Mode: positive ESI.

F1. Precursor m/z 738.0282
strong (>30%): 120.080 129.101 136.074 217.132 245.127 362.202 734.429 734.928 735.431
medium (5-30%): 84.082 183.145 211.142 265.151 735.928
No formula scored well. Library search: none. Eluted at 255 s.

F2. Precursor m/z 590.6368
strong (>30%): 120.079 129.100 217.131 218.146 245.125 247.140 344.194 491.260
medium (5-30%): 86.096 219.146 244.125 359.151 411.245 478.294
Fragments with one fitting formula: 86.096 C5H12N+. Often a marker: 86.096 (leucine or isoleucine immonium); isomers are possible. No formula scored well. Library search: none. Eluted at 254 s.

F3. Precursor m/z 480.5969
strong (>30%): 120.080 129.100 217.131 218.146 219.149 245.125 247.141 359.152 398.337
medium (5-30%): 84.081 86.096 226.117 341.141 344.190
Fragments with one fitting formula: 86.096 C5H12N+, 84.081 C5H10N+. Often a marker: 86.096 (leucine or isoleucine immonium), 84.081 (lysine or pipecolate immonium); isomers are possible. No formula scored well. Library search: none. Eluted at 253 s.

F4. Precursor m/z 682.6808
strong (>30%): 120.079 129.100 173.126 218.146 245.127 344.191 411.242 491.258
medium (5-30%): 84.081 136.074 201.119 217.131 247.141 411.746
Fragments with one fitting formula: 84.081 C5H10N+. Often a marker: 84.081 (lysine or pipecolate immonium); isomers are possible. No formula scored well. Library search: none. Eluted at 250 s.

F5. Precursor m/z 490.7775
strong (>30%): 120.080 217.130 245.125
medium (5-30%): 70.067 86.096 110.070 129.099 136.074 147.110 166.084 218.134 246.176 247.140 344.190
Fragments with one fitting formula: 86.096 C5H12N+. No formula scored well. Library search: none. Eluted at 250 s.

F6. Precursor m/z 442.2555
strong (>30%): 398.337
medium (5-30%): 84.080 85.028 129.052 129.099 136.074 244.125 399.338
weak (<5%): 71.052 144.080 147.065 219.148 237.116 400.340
Fragments with one fitting formula: 85.028 C4H5O2+, 84.080 C5H10N+. No formula scored well. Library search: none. Eluted at 248 s.

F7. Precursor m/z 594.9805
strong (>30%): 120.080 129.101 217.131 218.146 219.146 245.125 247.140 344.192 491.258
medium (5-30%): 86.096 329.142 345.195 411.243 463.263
Fragments with one fitting formula: 86.096 C5H12N+. Often a marker: 86.096 (leucine or isoleucine immonium); isomers are possible. No formula scored well. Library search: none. Eluted at 251 s.

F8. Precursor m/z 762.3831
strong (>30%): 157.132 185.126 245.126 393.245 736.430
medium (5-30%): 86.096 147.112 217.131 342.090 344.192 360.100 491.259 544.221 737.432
Fragments with one fitting formula: 86.096 C5H12N+. Often a marker: 86.096 (leucine or isoleucine immonium); isomers are possible. No formula scored well. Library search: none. Eluted at 259 s.

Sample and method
Source: Solanum tuberosum
Acquired on: maXis
Preparation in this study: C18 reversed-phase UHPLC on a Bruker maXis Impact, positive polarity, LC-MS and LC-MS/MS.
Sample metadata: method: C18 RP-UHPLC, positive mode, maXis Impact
Study: Food potato 2018
